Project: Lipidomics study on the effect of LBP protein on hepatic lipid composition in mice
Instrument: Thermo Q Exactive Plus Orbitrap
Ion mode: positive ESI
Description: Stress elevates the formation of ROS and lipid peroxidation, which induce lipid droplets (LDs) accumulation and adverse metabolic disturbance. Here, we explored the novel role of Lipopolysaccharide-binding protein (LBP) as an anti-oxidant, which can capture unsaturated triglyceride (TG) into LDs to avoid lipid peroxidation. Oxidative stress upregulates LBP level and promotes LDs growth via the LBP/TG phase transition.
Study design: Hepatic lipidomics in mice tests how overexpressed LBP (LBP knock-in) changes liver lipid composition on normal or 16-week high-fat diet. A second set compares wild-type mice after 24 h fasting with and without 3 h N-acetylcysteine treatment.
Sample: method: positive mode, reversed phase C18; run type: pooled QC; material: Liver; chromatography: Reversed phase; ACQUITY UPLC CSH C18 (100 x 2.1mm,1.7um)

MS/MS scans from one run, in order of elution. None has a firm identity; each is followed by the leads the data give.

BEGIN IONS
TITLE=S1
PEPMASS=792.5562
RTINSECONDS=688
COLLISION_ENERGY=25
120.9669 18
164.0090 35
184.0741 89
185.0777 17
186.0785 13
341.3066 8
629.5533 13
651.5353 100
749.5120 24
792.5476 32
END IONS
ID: Best ion formula, uncertain: C43H80NNaO8P+. Class: Glycerophospholipids. Estimated probability 0.82.
Peaks: 164.0090 = C2H8NNaO4P+; 341.3066 = C21H41O3+; 651.5353 = C41H72NaO4+ (loss of C2H8NO4P)

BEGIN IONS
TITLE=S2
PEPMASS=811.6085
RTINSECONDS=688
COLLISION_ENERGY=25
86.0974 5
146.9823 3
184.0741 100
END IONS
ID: Lipid PC 38:4 (C46H84NO8P, [M+H]+); chains and positions are not fixed. What was isolated is the M+1 isotope of that ion. Estimated probability 0.92. The spectrum may be mixed.

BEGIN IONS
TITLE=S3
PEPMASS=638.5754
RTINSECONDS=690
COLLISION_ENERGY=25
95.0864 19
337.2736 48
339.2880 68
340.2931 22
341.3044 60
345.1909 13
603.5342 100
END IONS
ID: The ion is C39H76NO5+. This scan alone may not settle the call.

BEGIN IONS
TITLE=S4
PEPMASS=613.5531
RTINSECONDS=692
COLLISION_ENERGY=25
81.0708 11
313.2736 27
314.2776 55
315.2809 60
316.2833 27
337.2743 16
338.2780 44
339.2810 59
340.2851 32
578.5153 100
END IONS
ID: Fragments with one fitting formula: 81.0708 C6H9+.

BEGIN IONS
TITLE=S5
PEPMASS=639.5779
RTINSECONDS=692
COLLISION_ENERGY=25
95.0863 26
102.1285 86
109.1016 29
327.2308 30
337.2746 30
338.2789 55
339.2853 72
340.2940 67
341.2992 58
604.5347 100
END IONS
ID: The ion is C39H76NO5+. What was isolated is the M+1 isotope of that ion.

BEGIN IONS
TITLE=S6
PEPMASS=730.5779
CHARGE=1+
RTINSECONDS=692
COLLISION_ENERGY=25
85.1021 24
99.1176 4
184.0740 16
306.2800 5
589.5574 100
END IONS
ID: The ion is C41H81NO7P+.

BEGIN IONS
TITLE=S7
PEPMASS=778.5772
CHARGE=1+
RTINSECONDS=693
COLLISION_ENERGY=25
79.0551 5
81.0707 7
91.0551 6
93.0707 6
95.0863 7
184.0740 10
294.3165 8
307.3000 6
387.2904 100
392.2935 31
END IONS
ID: The ion is C45H81NO7P+.

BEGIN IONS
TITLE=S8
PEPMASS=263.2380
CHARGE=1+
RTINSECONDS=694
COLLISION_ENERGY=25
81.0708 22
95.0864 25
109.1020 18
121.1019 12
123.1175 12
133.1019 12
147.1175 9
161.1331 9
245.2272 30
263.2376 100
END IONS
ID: Precursor loses H2O to 245.2272. Fragments with one fitting formula: 147.1175 C11H15+, 133.1019 C10H13+, 123.1175 C9H15+, 121.1019 C9H13+, 109.1020 C8H13+, 95.0864 C7H11+, 81.0708 C6H9+.

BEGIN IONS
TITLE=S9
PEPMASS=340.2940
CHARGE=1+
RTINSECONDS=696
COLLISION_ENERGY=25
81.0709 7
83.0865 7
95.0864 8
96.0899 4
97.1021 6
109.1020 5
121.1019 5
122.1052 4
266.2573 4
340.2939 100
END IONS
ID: Lipid MG 18:1 (C21H40O4, [M+H-H2O]+); chains and positions are not fixed. What was isolated is the M+1 isotope of that ion. Estimated probability 0.91.

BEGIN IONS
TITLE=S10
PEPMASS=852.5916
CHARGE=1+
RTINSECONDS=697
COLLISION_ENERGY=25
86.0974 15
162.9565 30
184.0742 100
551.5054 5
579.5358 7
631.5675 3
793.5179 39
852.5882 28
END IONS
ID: Likely the lipid PC 38:2 (C46H88NO8P, [M+K]+). This ion alone may not settle the call. Estimated probability 0.73.
Peaks: 86.0974 = C5H12N+; 162.9565 = C2H5KO4P+; 793.5179 = C43H79KO8P+ (loss of C3H9N); 852.5882 = C46H88KNO8P+ (precursor)

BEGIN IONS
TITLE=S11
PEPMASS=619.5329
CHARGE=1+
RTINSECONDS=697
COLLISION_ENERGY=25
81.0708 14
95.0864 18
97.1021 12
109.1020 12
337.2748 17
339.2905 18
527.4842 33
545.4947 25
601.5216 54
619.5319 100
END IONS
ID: Best ion formula, uncertain: C39H71O5+.

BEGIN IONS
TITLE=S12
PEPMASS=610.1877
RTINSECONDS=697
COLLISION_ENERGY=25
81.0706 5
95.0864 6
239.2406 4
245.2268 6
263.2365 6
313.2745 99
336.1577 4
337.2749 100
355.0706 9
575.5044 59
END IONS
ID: Likely siloxane background ion. This scan alone may not settle the call. Estimated probability 0.93. The spectrum may be mixed.

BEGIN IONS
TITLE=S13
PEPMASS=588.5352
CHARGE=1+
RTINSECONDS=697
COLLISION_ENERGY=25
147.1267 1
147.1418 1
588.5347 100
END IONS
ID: A weak lead: Cer 36:1;O2, C36H71NO3, [M+Na]+. This ion alone may not settle the call. Estimated probability 0.67.

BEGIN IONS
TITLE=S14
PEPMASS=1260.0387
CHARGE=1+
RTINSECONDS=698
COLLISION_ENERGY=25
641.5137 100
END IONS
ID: Best ion formula, uncertain: C78H140NaO10+. Some main peaks are unassigned, so the spectrum may be mixed.

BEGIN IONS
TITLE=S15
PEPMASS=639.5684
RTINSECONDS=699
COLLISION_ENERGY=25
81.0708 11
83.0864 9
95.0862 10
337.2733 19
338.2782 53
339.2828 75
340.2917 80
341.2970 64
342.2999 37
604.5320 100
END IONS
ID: Precursor loses H2O + NH3 to 604.5320. Fragments with one fitting formula: 95.0862 C7H11+, 83.0864 C6H11+, 81.0708 C6H9+.

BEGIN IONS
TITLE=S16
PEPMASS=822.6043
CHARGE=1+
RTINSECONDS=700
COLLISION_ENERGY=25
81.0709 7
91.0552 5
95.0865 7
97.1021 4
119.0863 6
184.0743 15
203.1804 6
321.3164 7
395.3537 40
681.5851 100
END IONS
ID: The ion is C47H85NO8P+.

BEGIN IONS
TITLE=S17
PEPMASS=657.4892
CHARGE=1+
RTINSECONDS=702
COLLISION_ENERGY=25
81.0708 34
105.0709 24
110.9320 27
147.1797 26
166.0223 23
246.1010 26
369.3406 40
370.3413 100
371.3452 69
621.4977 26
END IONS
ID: Best ion formula, uncertain: C39H70KO5+. This ion alone may not settle the call.

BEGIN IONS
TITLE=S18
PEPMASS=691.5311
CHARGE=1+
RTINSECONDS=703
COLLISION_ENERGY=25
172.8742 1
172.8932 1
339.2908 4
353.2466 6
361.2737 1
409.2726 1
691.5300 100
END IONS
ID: The ion is C43H72NaO5+.

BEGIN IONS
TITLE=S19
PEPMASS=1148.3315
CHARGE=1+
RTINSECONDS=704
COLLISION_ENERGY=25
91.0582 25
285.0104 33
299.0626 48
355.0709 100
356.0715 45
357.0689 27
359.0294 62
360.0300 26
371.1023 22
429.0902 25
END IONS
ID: Likely siloxane background ion. Estimated probability 0.95.

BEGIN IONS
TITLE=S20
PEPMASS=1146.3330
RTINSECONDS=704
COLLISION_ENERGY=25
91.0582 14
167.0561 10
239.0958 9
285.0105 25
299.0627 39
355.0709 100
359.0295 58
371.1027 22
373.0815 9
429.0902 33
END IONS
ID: Likely siloxane background ion. Estimated probability 0.95.

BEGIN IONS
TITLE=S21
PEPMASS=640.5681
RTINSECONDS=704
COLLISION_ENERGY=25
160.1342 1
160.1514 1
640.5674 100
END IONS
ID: A weak lead: Cer 40:3;O2, C40H75NO3, [M+Na]+. This ion alone may not settle the call. Estimated probability 0.64.
Peaks: 160.1342 = C8H18NO2+; 640.5674 = C40H75NNaO3+ (precursor)

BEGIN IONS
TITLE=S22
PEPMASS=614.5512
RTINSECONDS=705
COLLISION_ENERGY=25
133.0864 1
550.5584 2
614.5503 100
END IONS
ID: A weak lead: Cer 38:2;O2, C38H73NO3, [M+Na]+. This ion alone may not settle the call. Estimated probability 0.66.
Peaks: 550.5584 = C36H72NO2+ (loss of C2HNaO); 614.5503 = C38H73NNaO3+ (precursor)

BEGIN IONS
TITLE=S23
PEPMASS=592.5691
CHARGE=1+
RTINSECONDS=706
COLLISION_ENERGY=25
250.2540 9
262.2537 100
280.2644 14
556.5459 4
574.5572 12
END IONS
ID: The ion is C38H74NO3+. This scan alone may not settle the call.

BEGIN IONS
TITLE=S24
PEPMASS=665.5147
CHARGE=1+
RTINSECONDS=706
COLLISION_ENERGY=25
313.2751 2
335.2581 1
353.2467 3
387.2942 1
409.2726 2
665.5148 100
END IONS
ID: Best ion formula, uncertain: C41H70NaO5+.
Peaks: 335.2581 = C19H36NaO3+; 353.2467 = C22H34NaO2+; 387.2942 = C25H39O3+; 665.5148 = C41H70NaO5+ (precursor)

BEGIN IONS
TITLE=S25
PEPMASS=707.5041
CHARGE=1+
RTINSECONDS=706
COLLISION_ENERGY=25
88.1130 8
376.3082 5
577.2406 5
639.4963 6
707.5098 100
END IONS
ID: The ion is C43H72KO5+. This ion alone may not settle the call.

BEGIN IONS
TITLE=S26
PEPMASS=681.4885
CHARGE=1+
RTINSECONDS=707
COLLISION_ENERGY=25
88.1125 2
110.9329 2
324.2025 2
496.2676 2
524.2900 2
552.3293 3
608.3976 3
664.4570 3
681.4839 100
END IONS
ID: Best ion formula, uncertain: C42H67NO4P+. What was isolated is the M+1 isotope of that ion. Estimated probability 0.79.

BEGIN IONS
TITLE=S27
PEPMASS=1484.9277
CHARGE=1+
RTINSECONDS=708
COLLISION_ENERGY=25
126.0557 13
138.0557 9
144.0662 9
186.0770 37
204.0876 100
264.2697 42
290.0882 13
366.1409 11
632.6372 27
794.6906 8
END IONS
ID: Tentatively CCCCCCCCCCCCCC=CC(O)C(COC1OC(CO)C(OC2OC(CO)C(OC3OC(CO)C(O)C(O)C3NC(C)=O)C(OC3(C(=O)O)CC(O)C(NC(=O)CO)C(C(O)C(O)CO)O3)C2O)C(O)C1O)NC(=O)CCCCCCCCCCCCCCCCCCCCCCC or a related isomer (C73H133N3O27, [M+H]+). Class: Sphingolipids. Estimated probability 0.56.
Peaks: 126.0557 = C6H8NO2+; 138.0557 = C7H8NO2+; 144.0662 = C6H10NO3+; 186.0770 = C8H12NO4+; 204.0876 = C8H14NO5+; 366.1409 = C24H18N2O2+•
Possible structures for C73H133N3O27 [M+H]+ (probability): CCCCCCCCCCCCCC=CC(O)C(COC1OC(CO)C(OC2OC(CO)C(OC3OC(CO)C(O)C(O)C3NC(C)=O)C(OC3(C(=O)O)CC(O)C(NC(=O)CO)C(C(O)C(O)CO)O3)C2O)C(O)C1O)NC(=O)CCCCCCCCCCCCCCCCCCCCCCC 0.56; none of these 0.44

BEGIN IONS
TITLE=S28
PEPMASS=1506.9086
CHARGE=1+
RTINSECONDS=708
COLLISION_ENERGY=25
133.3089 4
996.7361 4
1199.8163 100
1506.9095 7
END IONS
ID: Tentatively CCCCCCCCCCCCCC=CC(O)C(COC1OC(CO)C(OC2OC(CO)C(OC3OC(CO)C(O)C(O)C3NC(C)=O)C(OC3(C(=O)O)CC(O)C(NC(=O)CO)C(C(O)C(O)CO)O3)C2O)C(O)C1O)NC(=O)CCCCCCCCCCCCCCCCCCCCCCC or a related isomer (C73H133N3O27, [M+Na]+). Estimated probability 0.51.
Possible structures for C73H133N3O27 [M+Na]+ (probability): CCCCCCCCCCCCCC=CC(O)C(COC1OC(CO)C(OC2OC(CO)C(OC3OC(CO)C(O)C(O)C3NC(C)=O)C(OC3(C(=O)O)CC(O)C(NC(=O)CO)C(C(O)C(O)CO)O3)C2O)C(O)C1O)NC(=O)CCCCCCCCCCCCCCCCCCCCCCC 0.21; none of these 0.79

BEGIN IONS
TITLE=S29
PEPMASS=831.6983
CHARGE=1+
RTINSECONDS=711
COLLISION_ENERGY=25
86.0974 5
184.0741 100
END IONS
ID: Best ion formula, uncertain: C47H96N2O7P+. This ion alone may not settle the call. Estimated probability 0.87.
Peaks: 86.0974 = C5H12N+; 184.0741 = C5H15NO4P+

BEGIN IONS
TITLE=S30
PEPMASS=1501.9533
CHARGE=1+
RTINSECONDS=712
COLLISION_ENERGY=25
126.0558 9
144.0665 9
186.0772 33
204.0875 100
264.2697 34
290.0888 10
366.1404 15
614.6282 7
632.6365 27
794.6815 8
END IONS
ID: Best ion formula, uncertain: C73H137N4O27+. This ion alone may not settle the call. Estimated probability 0.80.
Peaks: 126.0558 = C6H8NO2+; 144.0665 = C6H10NO3+; 186.0772 = C8H12NO4+; 204.0875 = C8H14NO5+; 290.0888 = C11H16NO8+
